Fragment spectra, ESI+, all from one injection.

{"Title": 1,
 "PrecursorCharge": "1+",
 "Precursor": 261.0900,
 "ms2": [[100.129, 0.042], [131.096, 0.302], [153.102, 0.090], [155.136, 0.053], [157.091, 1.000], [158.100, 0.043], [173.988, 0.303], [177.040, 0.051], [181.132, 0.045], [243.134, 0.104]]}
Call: Composition C8H18N2NaO4S+; not identified further. A better scan would help confirm this. It comes off at 1.8 min.

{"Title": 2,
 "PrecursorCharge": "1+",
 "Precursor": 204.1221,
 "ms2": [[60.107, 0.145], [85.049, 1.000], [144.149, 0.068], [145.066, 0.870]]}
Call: Composition C9H18NO4+; not identified further. A better scan would help confirm this. Some main peaks are unassigned, so the spectrum may be mixed. It comes off at 2.0 min.

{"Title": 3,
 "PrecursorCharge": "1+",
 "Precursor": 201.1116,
 "ms2": [[101.131, 0.041], [111.080, 0.262, "C7H11O+"], [129.070, 1.000, "C10H9+"], [147.075, 0.062], [154.995, 0.035], [157.019, 0.030], [168.995, 0.190], [173.105, 0.051], [183.070, 0.938]]}
Call: Ion formula probably C10H17O4+. A better scan would help confirm this. It comes off at 0.6 min.

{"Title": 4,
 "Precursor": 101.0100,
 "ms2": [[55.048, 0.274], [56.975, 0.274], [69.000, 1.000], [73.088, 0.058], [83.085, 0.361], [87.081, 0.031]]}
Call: Likely inorganic or metal-containing ion. A better scan would help confirm this. It comes off at 1.4 min.

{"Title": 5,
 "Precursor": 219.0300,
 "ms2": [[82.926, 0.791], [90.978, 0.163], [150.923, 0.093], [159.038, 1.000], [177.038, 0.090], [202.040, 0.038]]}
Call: Likely inorganic or metal-containing ion. A better scan would help confirm this. It comes off at 1.8 min.

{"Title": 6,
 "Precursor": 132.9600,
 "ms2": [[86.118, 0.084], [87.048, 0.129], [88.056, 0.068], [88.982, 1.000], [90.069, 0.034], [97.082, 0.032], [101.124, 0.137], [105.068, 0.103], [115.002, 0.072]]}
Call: Likely inorganic or metal-containing ion. It comes off at 0.6 min.

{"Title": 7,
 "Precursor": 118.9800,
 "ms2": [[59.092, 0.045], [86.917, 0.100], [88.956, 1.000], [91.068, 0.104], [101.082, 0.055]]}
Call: Likely inorganic or metal-containing ion. A better scan would help confirm this. It comes off at 0.3 min.

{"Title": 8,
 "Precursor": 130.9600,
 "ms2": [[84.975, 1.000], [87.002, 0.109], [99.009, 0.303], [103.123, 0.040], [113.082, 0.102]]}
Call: Likely inorganic or metal-containing ion. A better scan would help confirm this. It comes off at 1.4 min.

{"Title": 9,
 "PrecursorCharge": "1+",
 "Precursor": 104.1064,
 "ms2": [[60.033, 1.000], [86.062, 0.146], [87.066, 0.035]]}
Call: Ion formula probably C5H14NO+. A better scan would help confirm this. Some main peaks are unassigned, so the spectrum may be mixed. It comes off at 1.9 min.

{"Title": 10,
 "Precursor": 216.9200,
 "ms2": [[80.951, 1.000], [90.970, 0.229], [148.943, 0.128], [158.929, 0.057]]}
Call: Likely inorganic or metal-containing ion. It comes off at 1.7 min.

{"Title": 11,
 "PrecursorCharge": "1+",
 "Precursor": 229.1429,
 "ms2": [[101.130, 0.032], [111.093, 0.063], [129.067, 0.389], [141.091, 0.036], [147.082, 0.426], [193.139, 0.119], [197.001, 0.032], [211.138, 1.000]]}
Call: Ion formula probably C12H21O4+. A better scan would help confirm this. Some main peaks are unassigned, so the spectrum may be mixed. It comes off at 1.1 min.

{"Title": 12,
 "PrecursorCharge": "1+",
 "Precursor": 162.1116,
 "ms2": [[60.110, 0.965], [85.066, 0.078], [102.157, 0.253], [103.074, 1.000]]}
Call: Ion formula probably C7H16NO3+. A better scan would help confirm this. Some main peaks are unassigned, so the spectrum may be mixed. It comes off at 1.9 min.

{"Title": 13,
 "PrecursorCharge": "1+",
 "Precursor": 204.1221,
 "ms2": [[60.125, 0.144], [85.063, 1.000, "C5H9O+"], [144.228, 0.064], [145.068, 0.777]]}
Call: Composition C9H18NO4+; not identified further. A better scan would help confirm this. It comes off at 2.0 min.

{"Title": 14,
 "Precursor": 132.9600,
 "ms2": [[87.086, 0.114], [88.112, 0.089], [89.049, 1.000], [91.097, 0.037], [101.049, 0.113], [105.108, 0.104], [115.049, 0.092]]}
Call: Likely inorganic or metal-containing ion. A better scan would help confirm this. It comes off at 1.2 min.

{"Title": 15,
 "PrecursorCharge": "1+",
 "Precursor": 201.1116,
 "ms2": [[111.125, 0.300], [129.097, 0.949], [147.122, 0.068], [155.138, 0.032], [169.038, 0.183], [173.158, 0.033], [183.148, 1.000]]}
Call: Ion formula probably C10H17O4+. A better scan would help confirm this. Some main peaks are unassigned, so the spectrum may be mixed. It comes off at 1.1 min.

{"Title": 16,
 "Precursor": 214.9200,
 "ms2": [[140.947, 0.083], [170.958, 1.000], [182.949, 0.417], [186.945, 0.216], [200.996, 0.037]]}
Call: Likely inorganic or metal-containing ion. A better scan would help confirm this. It comes off at 1.5 min.

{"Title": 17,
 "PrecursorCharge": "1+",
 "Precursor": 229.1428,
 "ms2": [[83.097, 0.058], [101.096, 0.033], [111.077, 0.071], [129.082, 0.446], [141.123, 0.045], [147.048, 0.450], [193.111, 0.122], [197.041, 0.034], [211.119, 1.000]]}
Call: Ion formula probably C12H21O4+. A better scan would help confirm this. Some main peaks are unassigned, so the spectrum may be mixed. It comes off at 0.7 min.

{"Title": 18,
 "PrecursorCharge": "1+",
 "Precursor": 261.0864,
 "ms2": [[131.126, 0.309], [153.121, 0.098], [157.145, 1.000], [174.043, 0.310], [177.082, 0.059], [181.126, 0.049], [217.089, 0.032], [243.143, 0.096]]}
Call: Composition C8H18N2NaO4S+; not identified further. A better scan would help confirm this. Some main peaks are unassigned, so the spectrum may be mixed. It comes off at 1.8 min.

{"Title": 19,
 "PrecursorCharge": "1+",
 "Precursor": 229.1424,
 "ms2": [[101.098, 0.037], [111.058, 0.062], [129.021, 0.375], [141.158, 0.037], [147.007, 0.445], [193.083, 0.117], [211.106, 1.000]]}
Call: Composition C12H21O4+; not identified further. A better scan would help confirm this. Some main peaks are unassigned, so the spectrum may be mixed. It comes off at 0.1 min.

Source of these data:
Organism: Homo sapiens
MS platform: LTQ Orbitrap Velos (Thermo Scientific)
Sample metadata: material: maternal plasma
Title: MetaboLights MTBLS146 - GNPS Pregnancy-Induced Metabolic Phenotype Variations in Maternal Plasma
Tags: Homo sapiens
